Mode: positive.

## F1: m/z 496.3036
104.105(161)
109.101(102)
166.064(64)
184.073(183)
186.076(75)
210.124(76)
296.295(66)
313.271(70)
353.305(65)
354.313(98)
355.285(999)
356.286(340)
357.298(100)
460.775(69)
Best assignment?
Tentative composition C23H47NO8P+. Class: Glycerophospholipids. Confidence 0.80. Retention 6.6 min.
Peak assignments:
- 109.101: C8H13+
- 186.076: C8H12NO4+
- 210.124: C8H21NO3P+
- 296.295: C19H38NO+
- 313.271: C19H37O3+ (C4H10NO5P lost)
- 353.305: C22H41O3+ (CH6NO5P lost)
- 355.285: C21H39O4+ (C2H8NO4P lost)
- 357.298: C21H41O4+ (C2H6NO4P lost)

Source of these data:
Organism: Homo sapiens
Acquired on: maXis
Sample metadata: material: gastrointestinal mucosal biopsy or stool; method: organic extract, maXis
Study: Human dataset
